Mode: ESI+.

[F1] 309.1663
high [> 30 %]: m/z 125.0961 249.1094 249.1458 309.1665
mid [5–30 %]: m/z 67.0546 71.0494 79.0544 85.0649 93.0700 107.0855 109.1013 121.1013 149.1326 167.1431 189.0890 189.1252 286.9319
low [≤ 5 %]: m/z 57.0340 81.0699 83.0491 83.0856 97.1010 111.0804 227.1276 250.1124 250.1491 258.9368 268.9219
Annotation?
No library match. Tentative formulas, best first: C12H25N2O7+ (83% of fragment height). Precursor loses C2H4O2 to 249.1458. By mass alone: 149.1326 C11H17+, 121.1013 C9H13+, 109.1013 C8H13+, 107.0855 C8H11+, 97.1010 C7H13+, 93.0700 C7H9+, 83.0856 C6H11+, 81.0699 C6H9+, 79.0544 C6H7+, 71.0494 C4H7O+, 67.0546 C5H7+, 57.0340 C3H5O+. Observed at 290 s.

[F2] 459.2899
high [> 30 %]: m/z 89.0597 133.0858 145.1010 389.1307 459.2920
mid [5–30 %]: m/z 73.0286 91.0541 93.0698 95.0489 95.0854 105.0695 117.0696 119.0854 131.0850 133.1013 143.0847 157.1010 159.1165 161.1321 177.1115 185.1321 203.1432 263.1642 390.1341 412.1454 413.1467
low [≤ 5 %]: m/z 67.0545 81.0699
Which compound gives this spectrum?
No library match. Formula: undetermined. By mass alone: 161.1321 C12H17+, 159.1165 C12H15+, 157.1010 C12H13+, 145.1010 C11H13+, 143.0847 C11H11+, 131.0850 C10H11+, 119.0854 C9H11+, 117.0696 C9H9+, 105.0695 C8H9+, 95.0854 C7H11+, 93.0698 C7H9+, 91.0541 C7H7+, 89.0597 C4H9O2+, 81.0699 C6H9+, 73.0286 C3H5O2+, 67.0545 C5H7+. Often a marker: 89.0597 (polyethylene glycol unit); isomers are possible. Observed at 292 s.

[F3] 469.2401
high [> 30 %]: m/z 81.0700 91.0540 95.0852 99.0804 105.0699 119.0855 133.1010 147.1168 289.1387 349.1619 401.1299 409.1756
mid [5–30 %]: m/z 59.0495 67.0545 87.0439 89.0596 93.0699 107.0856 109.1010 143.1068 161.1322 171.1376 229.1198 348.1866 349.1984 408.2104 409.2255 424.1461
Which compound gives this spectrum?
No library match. Formula: undetermined. By mass alone: 161.1322 C12H17+, 147.1168 C11H15+, 119.0855 C9H11+, 109.1010 C8H13+, 107.0856 C8H11+, 105.0699 C8H9+, 95.0852 C7H11+, 93.0699 C7H9+, 91.0540 C7H7+, 89.0596 C4H9O2+, 87.0439 C4H7O2+, 81.0700 C6H9+, 67.0545 C5H7+, 59.0495 C3H7O+. Often a marker: 91.0540 (benzyl or tropylium), 89.0596 (polyethylene glycol unit); isomers are possible. Observed at 294 s.

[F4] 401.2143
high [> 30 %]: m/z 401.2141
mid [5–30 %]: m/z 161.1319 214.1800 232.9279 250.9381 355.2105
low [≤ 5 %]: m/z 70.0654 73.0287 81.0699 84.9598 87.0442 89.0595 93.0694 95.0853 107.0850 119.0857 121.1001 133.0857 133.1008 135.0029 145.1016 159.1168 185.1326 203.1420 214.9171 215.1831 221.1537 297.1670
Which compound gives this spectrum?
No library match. Formula: undetermined. Precursor loses CH2O2 to 355.2105. By mass alone: 161.1319 C12H17+, 159.1168 C12H15+, 145.1016 C11H13+, 119.0857 C9H11+, 107.0850 C8H11+, 95.0853 C7H11+, 93.0694 C7H9+, 89.0595 C4H9O2+, 87.0442 C4H7O2+, 81.0699 C6H9+, 73.0287 C3H5O2+, 70.0654 C4H8N+. Often a marker: 89.0595 (polyethylene glycol unit), 70.0654 (proline immonium); isomers are possible. Observed at 295 s.

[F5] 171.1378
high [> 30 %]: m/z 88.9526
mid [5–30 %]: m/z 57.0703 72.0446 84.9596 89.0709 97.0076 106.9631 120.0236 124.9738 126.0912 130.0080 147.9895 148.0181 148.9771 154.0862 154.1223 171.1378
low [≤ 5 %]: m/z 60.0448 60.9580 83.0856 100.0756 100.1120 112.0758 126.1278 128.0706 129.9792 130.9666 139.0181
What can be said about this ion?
Composition C10H19O2+; not identified further. This scan alone may not settle the call. Some main peaks are unassigned, so the spectrum may be mixed. Observed at 295 s.

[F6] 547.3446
high [> 30 %]: m/z 547.3464 [C26H52NaO10+ precursor]
mid [5–30 %]: m/z 67.0547 [C5H7+] 73.0285 [C3H5O2+] 87.0438 [C4H7O2+] 89.0595 [C4H9O2+] 133.0858 133.1008 501.0785 505.1626
low [≤ 5 %]: m/z 61.8864 98.0521
What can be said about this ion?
Ion C26H52NaO10+, likely [M+Na]+ of C26H52O10; structure open. This ion alone may not settle the call. Observed at 293 s.

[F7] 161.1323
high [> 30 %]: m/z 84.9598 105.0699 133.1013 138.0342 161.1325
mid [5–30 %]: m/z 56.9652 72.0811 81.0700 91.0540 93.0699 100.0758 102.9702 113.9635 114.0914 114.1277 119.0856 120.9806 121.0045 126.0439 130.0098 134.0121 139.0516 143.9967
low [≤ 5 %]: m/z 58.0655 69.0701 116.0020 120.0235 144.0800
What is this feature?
Tentative composition C12H17+. Some main peaks are unassigned, so the spectrum may be mixed. Observed at 290 s.

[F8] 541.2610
high [> 30 %]: m/z 241.1796 [C14H25O3+] 541.2603 [C27H41O11+ precursor]
mid [5–30 %]: m/z 59.0495 [C3H7O+] 67.0545 [C5H7+] 71.0493 [C4H7O+] 79.0543 [C6H7+] 81.0700 [C6H9+] 85.0648 [C5H9O+] 89.0596 [C4H9O2+] 93.0699 [C7H9+] 95.0855 [C7H11+] 97.0649 [C6H9O+] 105.0700 [C8H9+] 117.0701 [C9H9+] 119.0852 [C9H11+] 121.1012 [C9H13+] 131.0855 [C10H11+] 133.0859 133.1008 145.1009 [C11H13+] 159.1167 [C12H15+] 219.1745 [C15H23O+] 242.1832 361.1983 421.2218 [C23H33O7+] 481.2424 [C25H37O9+ (C2H4O2 lost)]
low [≤ 5 %]: m/z 91.0542 [C7H7+] 107.0855 [C8H11+]
Best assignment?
Tentative composition C27H41O11+. This scan alone may not settle the call. Observed at 297 s.

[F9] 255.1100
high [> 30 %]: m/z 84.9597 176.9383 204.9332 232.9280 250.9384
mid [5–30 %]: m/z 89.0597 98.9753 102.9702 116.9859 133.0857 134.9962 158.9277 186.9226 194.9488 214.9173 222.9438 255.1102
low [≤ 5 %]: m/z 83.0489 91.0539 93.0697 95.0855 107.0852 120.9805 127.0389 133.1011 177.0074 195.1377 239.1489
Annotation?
Reads as inorganic or metal-containing ion. Observed at 293 s.

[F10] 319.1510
high [> 30 %]: m/z 165.0911 [C10H13O2+] 177.1274 [C12H17O+] 259.1300 [C14H20NaO3+ (C2H4O2 lost)] 319.1524 [C16H24NaO5+ precursor]
mid [5–30 %]: m/z 81.0701 [C6H9+] 91.0544 [C7H7+] 93.0699 [C7H9+] 95.0858 [C7H11+] 97.1012 [C7H13+] 107.0855 [C8H11+] 109.1011 [C8H13+] 119.0860 [C9H11+] 121.1009 [C9H13+] 123.1174 [C9H15+] 125.0965 [C8H13O+] 131.0859 [C10H11+] 135.1170 [C10H15+] 147.1167 [C11H15+] 149.0965 [C10H13O+] 159.1176 [C12H15+] 177.0915 [C11H13O2+] 199.1106 [C14H15O+] 203.1068 [C13H15O2+] 237.1496 [C14H21O3+ (C2H3NaO2 lost)] 283.1688 301.1791
low [≤ 5 %]: m/z 133.1014 135.0809 [C9H11O+]
Which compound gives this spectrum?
Ion C16H24NaO5+, likely [M+Na]+ of C16H24O5; structure open. Observed at 292 s.

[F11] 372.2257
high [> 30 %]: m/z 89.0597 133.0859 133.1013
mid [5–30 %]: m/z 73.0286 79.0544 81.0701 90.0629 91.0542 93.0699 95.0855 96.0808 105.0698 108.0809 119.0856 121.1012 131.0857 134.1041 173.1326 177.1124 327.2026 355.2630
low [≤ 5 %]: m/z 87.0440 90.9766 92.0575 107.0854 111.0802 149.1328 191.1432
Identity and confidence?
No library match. Formula: undetermined. By mass alone: 173.1326 C13H17+, 131.0857 C10H11+, 121.1012 C9H13+, 119.0856 C9H11+, 108.0809 C7H10N+, 105.0698 C8H9+, 96.0808 C6H10N+, 95.0855 C7H11+, 93.0699 C7H9+, 91.0542 C7H7+, 89.0597 C4H9O2+, 81.0701 C6H9+, 79.0544 C6H7+, 73.0286 C3H5O2+. Often a marker: 89.0597 (polyethylene glycol unit); isomers are possible. Observed at 292 s.

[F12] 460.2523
high [> 30 %]: m/z 73.0285 [C3H5O2+] 89.0597 [C4H9O2+] 95.0490 [C6H7O+] 119.0855 [C9H11+] 133.0857 145.1011 [C11H13+] 185.1324 [C14H17+] 203.1428 [C14H19O+] 263.1638 [C16H23O3+]
mid [5–30 %]: m/z 71.0493 [C4H7O+] 81.0698 [C6H9+] 85.0649 [C5H9O+] 91.0541 [C7H7+] 93.0698 [C7H9+] 105.0696 [C8H9+] 109.0648 [C7H9O+] 117.0698 [C9H9+] 121.1013 [C9H13+] 131.0854 [C10H11+] 133.1012 143.0856 [C11H11+] 157.1011 [C12H13+] 159.1164 [C12H15+] 161.1323 [C12H17+] 221.1531 [C14H21O2+] 323.1837 [C18H27O5+] 391.1306 447.3463
Annotation?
Ion C22H38NO9+, likely [M+NH4]+ of C22H34O9; structure open. Observed at 294 s.

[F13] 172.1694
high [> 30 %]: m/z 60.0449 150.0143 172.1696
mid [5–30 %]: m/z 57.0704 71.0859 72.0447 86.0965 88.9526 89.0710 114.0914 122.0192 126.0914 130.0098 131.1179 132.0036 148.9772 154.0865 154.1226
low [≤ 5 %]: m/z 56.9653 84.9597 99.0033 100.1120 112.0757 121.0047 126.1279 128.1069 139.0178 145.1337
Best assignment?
Ion C10H22NO+, likely [M+H]+ of C10H21NO; structure open. Observed at 291 s.

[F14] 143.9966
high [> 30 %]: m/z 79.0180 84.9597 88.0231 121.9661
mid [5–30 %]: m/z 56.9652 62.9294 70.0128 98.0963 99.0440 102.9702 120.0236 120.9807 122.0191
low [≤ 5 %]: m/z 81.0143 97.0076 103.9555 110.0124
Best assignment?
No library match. Formula: undetermined. By mass alone: 79.0180 C5H3O+. Observed at 295 s.

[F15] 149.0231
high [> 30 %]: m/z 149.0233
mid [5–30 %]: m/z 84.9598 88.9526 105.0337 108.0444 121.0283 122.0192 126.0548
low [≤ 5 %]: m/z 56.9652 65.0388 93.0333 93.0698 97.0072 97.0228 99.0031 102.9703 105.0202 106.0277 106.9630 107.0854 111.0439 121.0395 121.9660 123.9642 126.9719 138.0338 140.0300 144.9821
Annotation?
Composition C8H5O3+; not identified further. Observed at 289 s.

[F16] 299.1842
high [> 30 %]: m/z 93.0699 [C7H9+] 105.0699 [C8H9+] 121.1011 [C9H13+] 133.1010 161.1324 [C12H17+]
mid [5–30 %]: m/z 67.0545 [C5H7+] 69.0701 [C5H9+] 71.0494 [C4H7O+] 79.0544 [C6H7+] 81.0700 [C6H9+] 89.0597 [C4H9O2+] 95.0854 [C7H11+] 97.0647 [C6H9O+] 107.0854 [C8H11+] 109.1012 [C8H13+] 119.0855 [C9H11+] 123.0803 [C8H11O+] 125.0961 [C8H13O+] 133.0858 135.1168 [C10H15+] 179.1429 [C12H19O+] 183.1017 [C10H15O3+] 239.1648 [C14H23O3+ (C2H4O2 lost)] 283.1746
low [≤ 5 %]: m/z 91.0542 [C7H7+] 137.1323 [C10H17+] 162.1360 177.1121
Identity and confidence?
Ion C16H27O5+, likely [M+H]+ of C16H26O5; structure open. Observed at 289 s.

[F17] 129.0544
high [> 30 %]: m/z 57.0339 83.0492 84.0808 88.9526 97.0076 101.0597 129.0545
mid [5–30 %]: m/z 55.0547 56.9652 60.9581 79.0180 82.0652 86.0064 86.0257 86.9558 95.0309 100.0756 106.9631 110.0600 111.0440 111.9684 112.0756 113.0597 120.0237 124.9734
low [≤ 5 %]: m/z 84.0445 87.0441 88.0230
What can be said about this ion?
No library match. Formula: undetermined. Precursor loses H2O to 111.0440, CO to 101.0597, CH2O2 to 83.0492, C2H2O3 to 55.0547. By mass alone: 87.0441 C4H7O2+, 84.0445 C4H6NO+, 57.0339 C3H5O+, 55.0547 C4H7+. Observed at 295 s.

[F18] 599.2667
high [> 30 %]: m/z 81.0701 [C6H9+] 83.0492 [C5H7O+] 89.0597 [C4H9O2+] 91.0542 [C7H7+] 93.0700 [C7H9+] 95.0854 [C7H11+] 105.0699 [C8H9+] 117.0699 [C9H9+] 131.0857 [C10H11+] 143.0856 [C11H11+] 145.1018 [C11H13+] 157.1012 [C12H13+] 217.1587 [C15H21O+] 539.2462 [C25H40NaO11+ (C2H4O2 lost)] 599.2655 [C27H44NaO13+ precursor]
mid [5–30 %]: m/z 67.0545 [C5H7+] 71.0494 [C4H7O+] 79.0544 [C6H7+] 107.0858 [C8H11+] 119.0855 [C9H11+] 121.1009 [C9H13+] 129.0693 [C10H9+] 133.0857 171.1173 [C13H15+] 173.1328 [C13H17+] 199.1475 [C15H19+] 419.2034 [C21H32NaO7+] 479.2243
Best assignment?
Tentative composition C27H44NaO13+. This ion alone may not settle the call. Observed at 291 s.

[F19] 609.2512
high [> 30 %]: m/z 89.0597 [C4H9O2+] 91.0543 [C7H7+] 105.0699 [C8H9+] 133.0856 143.0856 [C11H11+] 169.1010 [C13H13+] 227.1430 [C16H19O+] 429.1840 489.2098 549.2306 [C26H38NaO11+ (C2H4O2 lost)] 609.2512 [C28H42NaO13+ precursor]
mid [5–30 %]: m/z 79.0544 [C6H7+] 95.0490 [C6H7O+] 117.0700 [C9H9+] 119.0855 [C9H11+] 121.0649 [C8H9O+] 128.0620 [C10H8+•] 129.0699 [C10H9+] 131.0856 [C10H11+] 141.0697 [C11H9+] 155.0854 [C12H11+] 157.1016 [C12H13+] 181.1009 [C14H13+] 183.1169 [C14H15+] 185.1325 [C14H17+] 287.1624 309.1451 [C18H22NaO3+] 369.1686 [C20H26NaO5+]
Annotation?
Ion C28H42NaO13+, likely [M+Na]+ of C28H42O13; structure open. Observed at 294 s.

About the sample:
Sample origin: Homo sapiens
Mass spectrometer: Q Exactive
Study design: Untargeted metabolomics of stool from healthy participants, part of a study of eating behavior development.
Sample metadata: method: C18 RP-UHPLC, Q Exactive, positive mode; extract: ethanol-water (9:1); clinical group: healthy; material: stool
Dataset: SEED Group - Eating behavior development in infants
